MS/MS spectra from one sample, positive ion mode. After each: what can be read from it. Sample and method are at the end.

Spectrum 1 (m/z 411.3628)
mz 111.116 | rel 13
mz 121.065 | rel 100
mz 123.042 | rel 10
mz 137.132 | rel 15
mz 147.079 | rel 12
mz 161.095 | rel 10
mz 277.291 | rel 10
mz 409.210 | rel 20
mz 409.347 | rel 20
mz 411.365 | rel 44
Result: Tentative composition C29H47O+. Confidence 0.85. tR 771 s.
Peak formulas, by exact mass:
  411.365 C29H47O+ precursor
  137.132 C10H17+
  121.065 C8H9O+
  111.116 C8H15+

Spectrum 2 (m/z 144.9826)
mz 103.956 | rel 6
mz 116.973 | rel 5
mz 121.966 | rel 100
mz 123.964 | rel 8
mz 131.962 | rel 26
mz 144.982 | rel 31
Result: Likely inorganic or metal-containing ion. Confidence 0.80. tR 776 s.

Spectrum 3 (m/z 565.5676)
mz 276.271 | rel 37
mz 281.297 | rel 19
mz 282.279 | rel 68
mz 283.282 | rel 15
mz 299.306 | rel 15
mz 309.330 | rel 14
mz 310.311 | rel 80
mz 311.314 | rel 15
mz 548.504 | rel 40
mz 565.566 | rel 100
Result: Likely formula C36H72N2O2 ([M+H]+, ion C36H73N2O2+). Confidence 0.76. tR 766 s.
Peak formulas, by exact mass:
  565.566 C36H73N2O2+ precursor
  310.311 C20H40NO+
  299.306 C18H39N2O+
  282.279 C18H36NO+
Ranked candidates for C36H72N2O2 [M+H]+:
  N-[2-(hexadecanoylamino)ethyl]octadecanamide, CCCCCCCCCCCCCCCCCC(=O)NCCNC(=O)CCCCCCCCCCCCCCC, p=33%
  N-[4-(hexadecanoylamino)butyl]hexadecanamide, CCCCCCCCCCCCCCCC(=O)NCCCCNC(=O)CCCCCCCCCCCCCCC, p=13%
  none of these, p=54%

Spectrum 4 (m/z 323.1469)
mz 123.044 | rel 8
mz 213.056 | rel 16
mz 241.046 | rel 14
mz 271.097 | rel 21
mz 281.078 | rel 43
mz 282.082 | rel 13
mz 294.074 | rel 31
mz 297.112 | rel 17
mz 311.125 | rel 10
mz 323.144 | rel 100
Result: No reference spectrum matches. No confident formula. By mass alone: 123.044 C7H7O2+. tR 766 s.

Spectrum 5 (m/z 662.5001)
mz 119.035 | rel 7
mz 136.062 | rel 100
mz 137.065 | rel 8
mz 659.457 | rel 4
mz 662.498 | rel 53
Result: Likely formula C40H63N5O3 ([M+H]+, ion C40H64N5O3+). This scan alone may not settle the call. Confidence 0.70. tR 769 s.
Peak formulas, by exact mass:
  662.498 C40H64N5O3+ precursor
  136.062 C5H6N5+
  119.035 C5H3N4+
Ranked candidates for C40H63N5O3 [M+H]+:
  adenosylhopane, CC(CCC1OC(n2cnc3c(N)ncnc32)C(O)C1O)C1CCC2(C)C1CCC1(C)C2CCC2C3(C)CCCC(C)(C)C3CCC21C, p=24%
  CC(CCC1OC(n2cnc3c(N)ncnc32)C(O)C1O)C1CC2CCC3(C)C(CCC4C5(C)CCCC(C)(C)C5CCC43C)C2(C)C1, p=15%
  none of these, p=61%

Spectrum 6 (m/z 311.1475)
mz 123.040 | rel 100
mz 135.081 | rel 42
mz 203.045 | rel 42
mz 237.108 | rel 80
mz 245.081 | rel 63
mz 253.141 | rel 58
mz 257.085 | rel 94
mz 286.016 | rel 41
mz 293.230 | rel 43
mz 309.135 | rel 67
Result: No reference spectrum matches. No confident formula. By mass alone: 135.081 C9H11O+. tR 771 s.

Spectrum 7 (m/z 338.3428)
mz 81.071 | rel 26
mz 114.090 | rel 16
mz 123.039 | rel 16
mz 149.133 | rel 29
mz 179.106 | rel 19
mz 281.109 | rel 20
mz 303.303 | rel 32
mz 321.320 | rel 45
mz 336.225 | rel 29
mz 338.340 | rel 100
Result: The ion is C22H44NO+. This scan alone may not settle the call. Much of the strong signal is not assigned to this ion. tR 766 s.

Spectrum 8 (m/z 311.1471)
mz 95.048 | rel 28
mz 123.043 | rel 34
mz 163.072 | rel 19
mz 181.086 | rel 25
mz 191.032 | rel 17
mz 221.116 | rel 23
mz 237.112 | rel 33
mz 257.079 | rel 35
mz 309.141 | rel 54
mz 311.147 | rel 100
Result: Tentative composition C14H24NaO6+. This scan alone may not settle the call. tR 773 s.

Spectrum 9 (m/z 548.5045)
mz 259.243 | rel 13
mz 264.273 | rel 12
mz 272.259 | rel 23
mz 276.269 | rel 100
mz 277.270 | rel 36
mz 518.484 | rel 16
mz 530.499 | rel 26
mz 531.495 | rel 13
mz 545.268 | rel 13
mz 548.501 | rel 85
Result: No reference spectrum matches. No confident formula. tR 769 s.

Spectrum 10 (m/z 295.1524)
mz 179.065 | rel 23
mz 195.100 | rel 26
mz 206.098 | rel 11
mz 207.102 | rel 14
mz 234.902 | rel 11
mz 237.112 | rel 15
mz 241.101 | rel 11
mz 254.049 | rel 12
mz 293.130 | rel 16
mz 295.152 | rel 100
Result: Tentative composition C14H24NaO5+. This scan alone may not settle the call. tR 775 s.

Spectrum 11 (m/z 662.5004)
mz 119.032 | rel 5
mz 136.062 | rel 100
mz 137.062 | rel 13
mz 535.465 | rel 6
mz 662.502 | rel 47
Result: Likely formula C40H63N5O3 ([M+H]+, ion C40H64N5O3+). This scan alone may not settle the call. Confidence 0.70. tR 770 s.
Peak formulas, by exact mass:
  662.502 C40H64N5O3+ precursor
  136.062 C5H6N5+
Ranked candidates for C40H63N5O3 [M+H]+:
  adenosylhopane, CC(CCC1OC(n2cnc3c(N)ncnc32)C(O)C1O)C1CCC2(C)C1CCC1(C)C2CCC2C3(C)CCCC(C)(C)C3CCC21C, p=24%
  CC(CCC1OC(n2cnc3c(N)ncnc32)C(O)C1O)C1CC2CCC3(C)C(CCC4C5(C)CCCC(C)(C)C5CCC43C)C2(C)C1, p=15%
  none of these, p=61%

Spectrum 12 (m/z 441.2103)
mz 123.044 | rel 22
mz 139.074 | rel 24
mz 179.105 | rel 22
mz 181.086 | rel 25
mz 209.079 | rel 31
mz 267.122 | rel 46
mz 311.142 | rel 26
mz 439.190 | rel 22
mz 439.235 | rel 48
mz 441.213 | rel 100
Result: Tentative composition C20H34NaO9+. tR 774 s.

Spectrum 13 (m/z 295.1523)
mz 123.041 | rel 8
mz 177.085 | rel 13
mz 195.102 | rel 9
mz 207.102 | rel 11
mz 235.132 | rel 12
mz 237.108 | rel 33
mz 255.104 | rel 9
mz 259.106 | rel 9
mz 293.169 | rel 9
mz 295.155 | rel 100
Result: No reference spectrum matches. No confident formula. Precursor loses C2H4O2 to 235.132. tR 774 s.

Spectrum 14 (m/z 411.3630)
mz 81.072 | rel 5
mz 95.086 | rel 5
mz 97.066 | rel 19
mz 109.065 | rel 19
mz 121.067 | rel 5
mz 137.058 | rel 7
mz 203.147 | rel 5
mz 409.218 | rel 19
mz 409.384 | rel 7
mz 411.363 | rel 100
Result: Tentative composition C29H47O+. tR 767 s.

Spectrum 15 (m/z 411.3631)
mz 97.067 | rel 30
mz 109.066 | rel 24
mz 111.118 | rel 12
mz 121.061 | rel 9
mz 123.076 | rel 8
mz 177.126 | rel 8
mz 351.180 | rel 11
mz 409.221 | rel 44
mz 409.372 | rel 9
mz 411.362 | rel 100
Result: The ion is C29H47O+. This scan alone may not settle the call. tR 768 s.

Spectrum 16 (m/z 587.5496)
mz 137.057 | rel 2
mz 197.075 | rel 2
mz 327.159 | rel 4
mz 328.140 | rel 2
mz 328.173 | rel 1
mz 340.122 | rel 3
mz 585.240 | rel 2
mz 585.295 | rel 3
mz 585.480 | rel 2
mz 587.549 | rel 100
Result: Tentative composition C36H72N2NaO2+. Another ion of the same compound would help confirm this. tR 766 s.

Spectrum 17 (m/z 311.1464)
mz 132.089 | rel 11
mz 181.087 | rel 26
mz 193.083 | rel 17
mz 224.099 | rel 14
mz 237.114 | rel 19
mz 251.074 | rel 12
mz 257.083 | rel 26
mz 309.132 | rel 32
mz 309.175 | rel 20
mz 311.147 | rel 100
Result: Tentative composition C14H24NaO6+. This scan alone may not settle the call. tR 774 s.

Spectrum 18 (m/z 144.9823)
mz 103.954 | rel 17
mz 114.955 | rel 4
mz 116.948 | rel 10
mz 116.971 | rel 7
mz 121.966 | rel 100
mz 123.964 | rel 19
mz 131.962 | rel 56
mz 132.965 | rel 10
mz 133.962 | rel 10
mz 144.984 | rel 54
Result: Likely inorganic or metal-containing ion. Confidence 0.80. tR 772 s.

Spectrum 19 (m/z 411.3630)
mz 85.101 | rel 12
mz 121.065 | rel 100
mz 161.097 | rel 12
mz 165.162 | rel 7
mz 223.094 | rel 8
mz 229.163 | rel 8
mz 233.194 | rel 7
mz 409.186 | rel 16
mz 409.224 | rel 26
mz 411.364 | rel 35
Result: Tentative composition C29H47O+. Confidence 0.58. tR 771 s.
Peak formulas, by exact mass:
  411.364 C29H47O+ precursor
  161.097 C11H13O+
  121.065 C8H9O+
  85.101 C6H13+
Ranked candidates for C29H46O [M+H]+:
  CCC(CCC(C)C1CCC2C3CC(=O)C4=CC=CCC4(C)C3CCC12C)C(C)C, p=9%
  4-[4-[4-(4-pentylcyclohexyl)cyclohexyl]cyclohexyl]phenol, CCCCCC1CCC(C2CCC(C3CCC(c4ccc(O)cc4)CC3)CC2)CC1, p=7%
  stigmast-1,4-dien-3-one, CCC(CCC(C)C1CCC2C3CCC4=CC(=O)C=CC4(C)C3CCC12C)C(C)C, p=6%
  CCCCCCC1CCC2CC(C3CCC(c4ccc(OC)cc4)CC3)CCC2C1, p=4%
  CCCCC1CCC(CCC2CCC3CC(c4ccc(OC)cc4)CCC3C2)CC1, p=3%
  none of these, p=71%

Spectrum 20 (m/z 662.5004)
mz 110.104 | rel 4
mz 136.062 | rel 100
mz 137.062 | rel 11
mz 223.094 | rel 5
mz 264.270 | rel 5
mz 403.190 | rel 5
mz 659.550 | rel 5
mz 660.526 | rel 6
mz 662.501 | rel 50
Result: Likely formula C40H63N5O3 ([M+H]+, ion C40H64N5O3+). Confidence 0.75. tR 769 s.
Peak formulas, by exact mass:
  662.501 C40H64N5O3+ precursor
  264.270 C18H34N+
  136.062 C5H6N5+
Ranked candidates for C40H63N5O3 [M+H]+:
  adenosylhopane, CC(CCC1OC(n2cnc3c(N)ncnc32)C(O)C1O)C1CCC2(C)C1CCC1(C)C2CCC2C3(C)CCCC(C)(C)C3CCC21C, p=38%
  CC(CCC1OC(n2cnc3c(N)ncnc32)C(O)C1O)C1CC2CCC3(C)C(CCC4C5(C)CCCC(C)(C)C5CCC43C)C2(C)C1, p=18%
  none of these, p=44%

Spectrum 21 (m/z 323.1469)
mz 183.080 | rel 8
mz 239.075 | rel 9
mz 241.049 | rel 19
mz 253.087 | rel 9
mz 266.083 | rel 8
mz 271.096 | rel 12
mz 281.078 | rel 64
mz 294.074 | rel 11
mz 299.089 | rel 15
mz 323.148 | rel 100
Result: Tentative composition C15H24NaO6+. The call may need more than this one scan. tR 767 s.

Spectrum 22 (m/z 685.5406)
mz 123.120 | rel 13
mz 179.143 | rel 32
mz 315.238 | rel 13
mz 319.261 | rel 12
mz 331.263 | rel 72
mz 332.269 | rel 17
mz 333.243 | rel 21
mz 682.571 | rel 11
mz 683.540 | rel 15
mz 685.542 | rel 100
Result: Tentative composition C43H73O6+. tR 766 s.

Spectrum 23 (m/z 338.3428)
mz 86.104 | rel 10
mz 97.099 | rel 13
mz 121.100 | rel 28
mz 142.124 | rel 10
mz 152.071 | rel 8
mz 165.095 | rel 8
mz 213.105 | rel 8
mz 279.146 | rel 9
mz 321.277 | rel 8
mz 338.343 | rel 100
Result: Tentative composition C22H44NO+. This scan alone may not settle the call. tR 769 s.

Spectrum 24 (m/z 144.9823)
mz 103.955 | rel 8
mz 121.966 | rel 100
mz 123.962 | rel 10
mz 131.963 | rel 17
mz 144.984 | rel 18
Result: Likely inorganic or metal-containing ion. Confidence 0.80. tR 771 s.

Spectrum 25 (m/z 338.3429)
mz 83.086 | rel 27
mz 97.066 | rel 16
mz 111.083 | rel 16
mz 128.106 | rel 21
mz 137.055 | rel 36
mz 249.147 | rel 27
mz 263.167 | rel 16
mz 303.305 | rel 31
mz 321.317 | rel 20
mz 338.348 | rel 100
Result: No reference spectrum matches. No confident formula. Precursor loses NH3 to 321.317, H2O + NH3 to 303.305. By mass alone: 83.086 C6H11+. tR 770 s.

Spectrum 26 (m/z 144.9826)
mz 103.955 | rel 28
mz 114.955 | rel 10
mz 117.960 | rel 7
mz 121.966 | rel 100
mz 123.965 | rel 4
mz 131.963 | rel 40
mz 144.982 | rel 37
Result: Likely inorganic or metal-containing ion. Confidence 0.80. tR 775 s.

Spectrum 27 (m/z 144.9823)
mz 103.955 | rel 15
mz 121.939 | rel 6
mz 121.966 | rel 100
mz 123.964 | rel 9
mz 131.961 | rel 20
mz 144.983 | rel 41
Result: Likely inorganic or metal-containing ion. Confidence 0.80. tR 768 s.

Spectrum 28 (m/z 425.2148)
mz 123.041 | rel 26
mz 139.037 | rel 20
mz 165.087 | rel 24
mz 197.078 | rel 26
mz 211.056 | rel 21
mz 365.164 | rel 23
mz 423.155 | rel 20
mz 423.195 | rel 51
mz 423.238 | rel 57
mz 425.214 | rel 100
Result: Tentative composition C20H34NaO8+. This scan alone may not settle the call. tR 772 s.

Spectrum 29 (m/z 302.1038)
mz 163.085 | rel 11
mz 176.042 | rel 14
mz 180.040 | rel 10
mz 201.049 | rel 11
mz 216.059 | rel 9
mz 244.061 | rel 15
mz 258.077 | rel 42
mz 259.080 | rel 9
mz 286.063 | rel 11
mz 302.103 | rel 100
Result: Tentative composition C17H12N5O+. tR 776 s.

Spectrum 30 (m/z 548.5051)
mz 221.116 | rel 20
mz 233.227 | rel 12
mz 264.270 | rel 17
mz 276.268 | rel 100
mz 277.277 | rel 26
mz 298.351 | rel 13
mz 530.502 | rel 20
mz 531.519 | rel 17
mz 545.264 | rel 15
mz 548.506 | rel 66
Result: Likely the lipid Cer 35:3;O2 (C35H65NO3, [M+H]+). Confidence 0.75. tR 768 s.
Peak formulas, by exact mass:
  548.506 C35H66NO3+ precursor
  276.268 C19H34N+
  233.227 C17H29+

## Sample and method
Source: Citrus sinensis
MS platform: maXis 4G
Preparation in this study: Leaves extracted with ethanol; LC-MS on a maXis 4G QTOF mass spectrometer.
Material: leaf
Extract: ethanol
Method: maXis 4G LC-MS
Project: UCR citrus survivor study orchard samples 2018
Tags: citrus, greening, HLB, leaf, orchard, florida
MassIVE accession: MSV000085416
